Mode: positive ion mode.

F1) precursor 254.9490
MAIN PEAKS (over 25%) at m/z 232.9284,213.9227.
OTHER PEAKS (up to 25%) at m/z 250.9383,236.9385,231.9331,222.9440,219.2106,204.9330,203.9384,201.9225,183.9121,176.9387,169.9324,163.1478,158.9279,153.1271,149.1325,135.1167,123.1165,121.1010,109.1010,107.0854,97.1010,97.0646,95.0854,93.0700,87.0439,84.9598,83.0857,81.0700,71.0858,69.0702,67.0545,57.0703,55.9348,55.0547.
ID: Likely inorganic or metal-containing ion. (p = 0.80). Eluted at 52 s.

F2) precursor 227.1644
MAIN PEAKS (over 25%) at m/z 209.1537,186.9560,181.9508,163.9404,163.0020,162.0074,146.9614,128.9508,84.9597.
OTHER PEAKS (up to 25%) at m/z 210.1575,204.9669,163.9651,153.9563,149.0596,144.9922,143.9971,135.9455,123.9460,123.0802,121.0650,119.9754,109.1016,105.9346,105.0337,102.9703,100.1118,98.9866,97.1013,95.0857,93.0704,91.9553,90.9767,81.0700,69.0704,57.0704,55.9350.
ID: Best ion formula, uncertain: C13H23O3+. Much of the strong signal is not assigned to this ion. Eluted at 177 s.

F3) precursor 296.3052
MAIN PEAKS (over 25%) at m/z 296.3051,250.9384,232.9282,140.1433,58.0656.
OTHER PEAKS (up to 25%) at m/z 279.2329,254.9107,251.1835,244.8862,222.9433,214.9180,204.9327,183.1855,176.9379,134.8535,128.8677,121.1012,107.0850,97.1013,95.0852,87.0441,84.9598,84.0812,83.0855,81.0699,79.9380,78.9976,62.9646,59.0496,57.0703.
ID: Formula: undetermined. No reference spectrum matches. Eluted at 50 s.

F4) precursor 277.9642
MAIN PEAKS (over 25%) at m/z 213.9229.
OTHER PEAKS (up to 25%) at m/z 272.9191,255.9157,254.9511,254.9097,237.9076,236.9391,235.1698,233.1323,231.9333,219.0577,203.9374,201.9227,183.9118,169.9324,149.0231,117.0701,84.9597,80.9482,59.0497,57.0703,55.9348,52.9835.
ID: Likely inorganic or metal-containing ion. (p = 0.80). Eluted at 57 s.

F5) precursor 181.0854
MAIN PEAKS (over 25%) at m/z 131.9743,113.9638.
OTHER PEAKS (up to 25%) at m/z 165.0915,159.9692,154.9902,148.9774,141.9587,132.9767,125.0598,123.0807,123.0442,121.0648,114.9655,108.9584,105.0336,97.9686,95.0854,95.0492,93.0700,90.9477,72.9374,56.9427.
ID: Likely inorganic or metal-containing ion. (p = 0.80). Eluted at 40 s.

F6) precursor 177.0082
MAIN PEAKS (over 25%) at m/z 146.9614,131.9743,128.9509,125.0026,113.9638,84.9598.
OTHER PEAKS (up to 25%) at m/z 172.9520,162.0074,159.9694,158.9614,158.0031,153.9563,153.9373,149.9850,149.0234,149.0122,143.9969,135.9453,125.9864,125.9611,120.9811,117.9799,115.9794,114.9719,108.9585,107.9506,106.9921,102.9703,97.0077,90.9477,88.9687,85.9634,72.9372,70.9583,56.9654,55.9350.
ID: Likely inorganic or metal-containing ion. (p = 0.80). Eluted at 20 s.

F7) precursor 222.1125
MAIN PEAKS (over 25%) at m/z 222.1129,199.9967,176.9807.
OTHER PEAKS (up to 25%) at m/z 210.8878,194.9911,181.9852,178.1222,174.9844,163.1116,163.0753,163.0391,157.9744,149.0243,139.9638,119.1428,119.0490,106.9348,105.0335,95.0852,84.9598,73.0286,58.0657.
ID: Best ion formula, uncertain: C12H16NO3+. The call may need more than this one scan. Much of the strong signal is not assigned to this ion. Eluted at 114 s.

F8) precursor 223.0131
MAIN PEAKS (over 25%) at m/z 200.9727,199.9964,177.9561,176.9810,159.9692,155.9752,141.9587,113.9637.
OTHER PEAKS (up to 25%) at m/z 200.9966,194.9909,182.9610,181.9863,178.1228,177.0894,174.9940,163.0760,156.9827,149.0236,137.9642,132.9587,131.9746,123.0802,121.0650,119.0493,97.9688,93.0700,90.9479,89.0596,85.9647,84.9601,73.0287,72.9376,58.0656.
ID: Likely inorganic or metal-containing ion. (p = 0.80). Eluted at 107 s.

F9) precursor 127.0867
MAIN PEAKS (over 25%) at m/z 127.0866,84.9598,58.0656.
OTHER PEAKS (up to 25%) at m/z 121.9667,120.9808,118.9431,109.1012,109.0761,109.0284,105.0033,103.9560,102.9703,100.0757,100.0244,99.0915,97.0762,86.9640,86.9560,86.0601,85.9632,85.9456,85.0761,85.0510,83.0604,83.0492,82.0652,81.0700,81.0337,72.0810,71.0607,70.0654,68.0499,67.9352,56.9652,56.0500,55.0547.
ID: C6H11N2O+; most likely C6H10N2O as [M+H]+. No structure assigned. Eluted at 3 s.

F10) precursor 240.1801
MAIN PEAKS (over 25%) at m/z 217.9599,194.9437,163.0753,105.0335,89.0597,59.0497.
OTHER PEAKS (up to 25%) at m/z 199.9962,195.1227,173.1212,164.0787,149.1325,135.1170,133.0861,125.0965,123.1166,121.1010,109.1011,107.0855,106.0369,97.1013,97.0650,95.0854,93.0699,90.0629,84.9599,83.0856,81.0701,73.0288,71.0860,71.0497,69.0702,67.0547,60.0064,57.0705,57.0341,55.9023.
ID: Best ion formula, uncertain: C10H26NO5+. Eluted at 78 s.

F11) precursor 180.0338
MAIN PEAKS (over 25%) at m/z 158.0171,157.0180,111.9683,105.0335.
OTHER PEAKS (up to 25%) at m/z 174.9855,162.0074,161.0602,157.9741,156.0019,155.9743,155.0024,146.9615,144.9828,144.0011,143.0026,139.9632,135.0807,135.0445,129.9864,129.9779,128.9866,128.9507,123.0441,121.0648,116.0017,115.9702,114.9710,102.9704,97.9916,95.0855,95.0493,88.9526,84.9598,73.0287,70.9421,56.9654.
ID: Formula: undetermined. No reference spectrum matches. Eluted at 22 s.

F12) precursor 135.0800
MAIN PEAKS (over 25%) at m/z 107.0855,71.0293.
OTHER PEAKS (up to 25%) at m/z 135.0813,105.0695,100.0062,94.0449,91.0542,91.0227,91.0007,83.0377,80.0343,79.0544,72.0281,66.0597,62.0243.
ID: The ion is C9H11O+. Much of the strong signal is not assigned to this ion. Eluted at 230 s.

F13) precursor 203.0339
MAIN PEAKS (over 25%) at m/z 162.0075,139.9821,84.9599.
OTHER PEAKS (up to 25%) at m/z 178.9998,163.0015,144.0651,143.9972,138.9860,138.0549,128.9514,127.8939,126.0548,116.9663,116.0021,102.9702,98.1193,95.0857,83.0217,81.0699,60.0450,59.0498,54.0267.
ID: Likely calcium adduct ion: CaC5H11N2O4+. (p = 0.66). Eluted at 112 s.

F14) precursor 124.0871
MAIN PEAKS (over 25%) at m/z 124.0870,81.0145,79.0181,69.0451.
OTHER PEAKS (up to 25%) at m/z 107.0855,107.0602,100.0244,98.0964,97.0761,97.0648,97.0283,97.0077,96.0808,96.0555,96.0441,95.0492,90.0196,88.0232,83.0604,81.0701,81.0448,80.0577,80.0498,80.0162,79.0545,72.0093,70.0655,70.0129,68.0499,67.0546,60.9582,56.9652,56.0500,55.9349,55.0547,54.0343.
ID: Best ion formula, uncertain: C6H10N3+. Eluted at 3 s.

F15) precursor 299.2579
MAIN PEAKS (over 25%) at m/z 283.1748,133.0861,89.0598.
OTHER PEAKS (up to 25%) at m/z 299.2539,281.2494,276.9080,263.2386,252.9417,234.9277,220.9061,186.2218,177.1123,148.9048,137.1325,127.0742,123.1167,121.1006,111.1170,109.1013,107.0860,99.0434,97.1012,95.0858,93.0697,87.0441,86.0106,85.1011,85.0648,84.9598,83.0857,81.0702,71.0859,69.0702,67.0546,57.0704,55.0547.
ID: C18H35O3+; most likely C18H34O3 as [M+H]+. No structure assigned. (p = 0.84). Eluted at 16 s.
Peaks: 137.1325 C10H17+; 123.1167 C9H15+; 109.1013 C8H13+; 97.1012 C7H13+; 95.0858 C7H11+; 83.0857 C6H11+; 81.0702 C6H9+; 71.0859 C5H11+; 69.0702 C5H9+; 57.0704 C4H9+; 55.0547 C4H7+

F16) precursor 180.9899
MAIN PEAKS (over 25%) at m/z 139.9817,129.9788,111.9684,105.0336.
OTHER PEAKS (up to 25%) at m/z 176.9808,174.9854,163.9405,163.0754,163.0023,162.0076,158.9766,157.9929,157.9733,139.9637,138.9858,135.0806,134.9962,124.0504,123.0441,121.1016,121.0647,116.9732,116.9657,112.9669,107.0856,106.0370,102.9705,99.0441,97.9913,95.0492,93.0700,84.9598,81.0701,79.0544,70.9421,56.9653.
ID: Formula: undetermined. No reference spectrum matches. Eluted at 12 s.

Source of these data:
Mass spectrometer: Q Exactive
Run details: method: C18 RP-UHPLC Q Exactive positive mode; run type: blank
Keywords: Metabolomics, Leptospira
